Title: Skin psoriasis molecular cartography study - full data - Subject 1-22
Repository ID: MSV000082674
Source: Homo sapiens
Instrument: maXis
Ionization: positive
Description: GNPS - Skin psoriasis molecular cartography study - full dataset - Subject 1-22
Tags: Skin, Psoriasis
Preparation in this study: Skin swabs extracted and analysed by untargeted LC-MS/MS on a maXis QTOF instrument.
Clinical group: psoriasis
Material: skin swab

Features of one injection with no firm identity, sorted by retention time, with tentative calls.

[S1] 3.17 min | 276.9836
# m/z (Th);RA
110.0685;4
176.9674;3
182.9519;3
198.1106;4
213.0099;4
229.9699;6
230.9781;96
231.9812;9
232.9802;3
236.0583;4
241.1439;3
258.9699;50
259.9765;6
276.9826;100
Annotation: Likely inorganic or metal-containing ion.

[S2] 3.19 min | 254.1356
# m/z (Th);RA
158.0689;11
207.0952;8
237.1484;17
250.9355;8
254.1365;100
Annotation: The ion is C11H21NNaO4+. A better scan would help confirm this.

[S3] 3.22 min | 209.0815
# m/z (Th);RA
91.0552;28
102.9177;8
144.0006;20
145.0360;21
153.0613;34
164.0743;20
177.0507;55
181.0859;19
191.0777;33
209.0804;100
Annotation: C11H13O4+; most likely C11H12O4 as [M+H]+. No structure assigned. Much of the strong signal is not assigned to this ion.

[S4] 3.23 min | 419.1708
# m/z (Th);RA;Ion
167.0676;39;
168.0737;12;
173.0560;19;
190.0643;19;
205.0845;100;C12H13O3+
210.0876;12;C11H14O4+•
217.0859;31;C13H13O3+
225.0239;10;
235.0995;24;
247.0983;17;
265.1070;57;C14H17O5+
330.1043;13;
383.1514;27;C22H23O6+ loss of 2 H2O
401.1554;34;
Annotation: [M+H]+ of C22H26O8; best candidate, uncertain: syringaresinol, COc1cc(C2OCC3C(c4cc(OC)c(O)c(OC)c4)OCC23)cc(OC)c1O.
Ranked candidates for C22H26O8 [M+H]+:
  syringaresinol, COc1cc(C2OCC3C(c4cc(OC)c(O)c(OC)c4)OCC23)cc(OC)c1O (58%)
  something else (42%)

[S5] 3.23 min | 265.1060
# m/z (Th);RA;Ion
129.0676;22;
173.0598;34;C11H9O2+ loss of C3H8O3
174.0595;12;
175.0762;29;C11H11O2+ loss of C3H6O3
184.0538;27;
184.1033;19;
190.0619;33;C11H10O3+•
190.9619;25;
205.0860;100;C12H13O3+ loss of C2H4O2
217.0952;43;
218.0962;12;
247.0943;30;C14H15O4+ loss of H2O
249.1445;19;
256.9477;14;
Annotation: Best ion formula, uncertain: C14H17O5+. Possibly formed in the source.

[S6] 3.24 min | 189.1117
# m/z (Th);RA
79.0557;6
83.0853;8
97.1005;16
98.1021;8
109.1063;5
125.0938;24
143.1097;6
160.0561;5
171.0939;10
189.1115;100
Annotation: C9H17O4+; most likely C9H16O4 as [M+H]+. No structure assigned.

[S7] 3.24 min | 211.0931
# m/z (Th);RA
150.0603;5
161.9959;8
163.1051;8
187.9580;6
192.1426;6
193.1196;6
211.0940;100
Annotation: Best ion formula, uncertain: C9H16NaO4+. A better scan would help confirm this.

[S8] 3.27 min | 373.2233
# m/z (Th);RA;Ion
89.0603;9;C4H9O2+
119.0829;7;
121.0929;12;
137.0956;13;C9H13O+
167.0430;9;
211.1684;100;C13H23O2+
212.1673;13;
212.1931;6;
213.1699;7;
233.1631;10;
309.9898;9;
311.1055;8;
329.1068;7;
371.1602;7;
Annotation: C19H33O7+; most likely C19H32O7 as [M+H]+. No structure assigned.
Ranked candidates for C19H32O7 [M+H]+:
  Megastigm-5-en-4-one 9-glucoside, CC1=C(CCC(C)OC2OC(CO)C(O)C(O)C2O)C(C)(C)CCC1=O (16%)
  CC1=CC(=O)CC(C)(C)C1CCC(C)OC1OC(CO)C(O)C(O)C1O (11%)
  something else (73%)

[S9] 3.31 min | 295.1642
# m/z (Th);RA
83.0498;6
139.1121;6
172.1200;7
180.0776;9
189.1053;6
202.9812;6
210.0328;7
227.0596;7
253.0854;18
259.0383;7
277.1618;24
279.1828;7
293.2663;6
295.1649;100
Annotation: Best ion formula, uncertain: C15H23N2O4+. A better scan would help confirm this.

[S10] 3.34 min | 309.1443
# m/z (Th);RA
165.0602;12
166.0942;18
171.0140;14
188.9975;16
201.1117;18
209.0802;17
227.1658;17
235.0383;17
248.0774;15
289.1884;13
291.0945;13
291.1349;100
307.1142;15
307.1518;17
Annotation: Neutral losses: H2O to 291.1349. Formula candidates: C15H21N2O5+, score 0.75. If right, neutral C15H20N2O5, [M+H]+. If C15H21N2O5+: main product ions: 291.1349 C15H19N2O4+, 209.0802 C11H13O4+, 201.1117 C10H17O4+. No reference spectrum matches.

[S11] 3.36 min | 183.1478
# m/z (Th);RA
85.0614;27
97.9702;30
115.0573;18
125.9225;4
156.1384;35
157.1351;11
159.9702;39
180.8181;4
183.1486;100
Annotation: Best ion formula, uncertain: C10H19N2O+.

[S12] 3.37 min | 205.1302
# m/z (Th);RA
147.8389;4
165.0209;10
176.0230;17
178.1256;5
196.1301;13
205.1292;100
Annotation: Best ion formula, uncertain: C10H18N2NaO+. A better scan would help confirm this.

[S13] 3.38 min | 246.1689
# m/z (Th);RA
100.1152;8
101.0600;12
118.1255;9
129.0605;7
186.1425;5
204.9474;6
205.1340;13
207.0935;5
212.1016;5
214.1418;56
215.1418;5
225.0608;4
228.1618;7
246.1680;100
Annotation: Best ion formula, uncertain: C12H24NO4+. A better scan would help confirm this.

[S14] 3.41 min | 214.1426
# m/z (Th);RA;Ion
100.1131;26;C6H14N+
118.1208;4;
125.9876;1;
130.0886;3;
140.0703;3;C7H10NO2+ loss of C4H10O
141.0773;2;
154.1189;1;
155.1253;1;
159.0816;1;
186.1476;62;C10H20NO2+ loss of CO
187.1204;1;
187.1504;4;
203.1004;1;
214.1422;100;precursor
Annotation: Best ion formula, uncertain: C11H20NO3+.

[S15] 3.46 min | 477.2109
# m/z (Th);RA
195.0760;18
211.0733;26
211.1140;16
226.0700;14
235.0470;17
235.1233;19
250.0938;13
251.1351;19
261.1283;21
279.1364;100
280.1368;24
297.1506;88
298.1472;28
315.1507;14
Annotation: The ion is C25H33O9+. A better scan would help confirm this.

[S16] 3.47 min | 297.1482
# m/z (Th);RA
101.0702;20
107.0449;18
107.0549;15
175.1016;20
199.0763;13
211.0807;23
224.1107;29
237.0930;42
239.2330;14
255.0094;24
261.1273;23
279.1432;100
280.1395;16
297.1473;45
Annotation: Best ion formula, uncertain: C19H21O3+. Much of the strong signal is not assigned to this ion.

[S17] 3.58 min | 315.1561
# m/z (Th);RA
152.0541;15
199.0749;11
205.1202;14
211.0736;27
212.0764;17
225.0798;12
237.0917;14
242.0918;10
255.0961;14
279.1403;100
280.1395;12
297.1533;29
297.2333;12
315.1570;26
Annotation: The ion is C19H23O4+. A better scan would help confirm this.

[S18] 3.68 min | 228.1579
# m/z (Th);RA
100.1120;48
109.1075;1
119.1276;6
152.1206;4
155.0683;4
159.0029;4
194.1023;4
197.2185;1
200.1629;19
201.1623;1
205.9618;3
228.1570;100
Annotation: Neutral losses: CO to 200.1629. By mass alone: 100.1120 C6H14N+. Formula candidates: C12H22NO3+, score 0.34. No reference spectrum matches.

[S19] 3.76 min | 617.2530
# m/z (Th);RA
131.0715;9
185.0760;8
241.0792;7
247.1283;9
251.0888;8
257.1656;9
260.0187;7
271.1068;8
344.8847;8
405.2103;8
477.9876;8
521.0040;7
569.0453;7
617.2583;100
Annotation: Best ion formula, uncertain: C30H42NaO12+. A better scan would help confirm this.

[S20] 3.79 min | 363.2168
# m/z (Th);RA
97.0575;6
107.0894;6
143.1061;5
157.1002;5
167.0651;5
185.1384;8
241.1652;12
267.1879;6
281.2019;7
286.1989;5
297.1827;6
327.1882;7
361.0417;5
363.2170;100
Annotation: The ion is C21H31O5+. A better scan would help confirm this.

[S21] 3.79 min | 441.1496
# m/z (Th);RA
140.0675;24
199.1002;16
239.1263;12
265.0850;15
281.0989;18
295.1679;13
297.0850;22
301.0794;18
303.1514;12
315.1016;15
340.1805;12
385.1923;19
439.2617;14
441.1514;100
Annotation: Best ion formula, uncertain: C22H26NaO8+. A better scan would help confirm this.

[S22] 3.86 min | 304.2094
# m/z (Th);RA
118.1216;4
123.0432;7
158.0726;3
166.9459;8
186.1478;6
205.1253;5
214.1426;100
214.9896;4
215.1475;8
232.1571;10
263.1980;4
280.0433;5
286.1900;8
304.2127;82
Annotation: Formula candidates: C15H30NO5+, score 0.14. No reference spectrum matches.

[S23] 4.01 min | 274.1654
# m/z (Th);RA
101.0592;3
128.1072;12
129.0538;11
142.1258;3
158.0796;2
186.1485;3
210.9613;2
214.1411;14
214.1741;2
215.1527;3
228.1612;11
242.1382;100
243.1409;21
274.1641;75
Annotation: Neutral losses: CH4O to 242.1382, CH2O2 to 228.1612, C6H10O4 to 128.1072. Formula candidates: C13H24NO5+, score 0.77. If right, neutral C13H23NO5, [M+H]+. If C13H24NO5+: fragment formulas: 242.1382 C12H20NO4+, 129.0538 C6H9O3+, 128.1072 C7H14NO+. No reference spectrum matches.

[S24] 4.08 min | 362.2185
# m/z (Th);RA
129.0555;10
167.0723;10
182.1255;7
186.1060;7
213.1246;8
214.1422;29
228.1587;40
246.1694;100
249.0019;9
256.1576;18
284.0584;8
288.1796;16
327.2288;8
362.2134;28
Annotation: No confident formula. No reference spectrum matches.

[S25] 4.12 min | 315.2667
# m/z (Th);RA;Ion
135.0804;5;C9H11O+
172.0946;4;
191.0379;4;
197.1517;5;
212.2005;100;C13H26NO+
213.2017;16;
236.1637;3;
260.1723;8;
273.1001;6;
283.1463;3;
297.2427;7;
313.1370;3;
313.1740;7;
315.2634;31;precursor
Annotation: Best ion formula, uncertain: C17H35N2O3+. A better scan would help confirm this.

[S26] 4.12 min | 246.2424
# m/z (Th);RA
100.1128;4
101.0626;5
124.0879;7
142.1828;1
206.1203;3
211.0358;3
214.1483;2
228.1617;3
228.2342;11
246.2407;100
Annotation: Best ion formula, uncertain: C14H32NO2+.

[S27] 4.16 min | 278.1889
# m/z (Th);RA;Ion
91.0559;2;
105.0711;2;
117.0674;2;
118.0732;1;
178.0788;5;C14H10+•
179.0875;2;
191.0847;8;C15H11+ loss of C5H13N
192.0904;3;
203.0825;2;
218.1082;4;C17H14+•
219.1084;1;
233.1313;14;C18H17+ loss of C2H7N
234.1344;3;
278.1892;100;precursor
Annotation: The ion is C20H24N+. A better scan would help confirm this.

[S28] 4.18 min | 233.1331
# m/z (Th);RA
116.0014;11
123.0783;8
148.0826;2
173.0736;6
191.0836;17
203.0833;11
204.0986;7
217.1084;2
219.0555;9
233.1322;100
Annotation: Best ion formula, uncertain: C18H17+. A better scan would help confirm this.

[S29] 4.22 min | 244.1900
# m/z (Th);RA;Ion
121.9534;9;
129.0490;8;
153.0975;14;
159.0396;10;
196.1381;6;
214.1386;19;
221.0338;12;
225.0969;7;
225.1393;7;
226.1789;100;C13H24NO2+ loss of H2O
226.2187;15;
227.1833;12;
227.2199;10;
228.2358;7;
Annotation: Best ion formula, uncertain: C13H26NO3+.
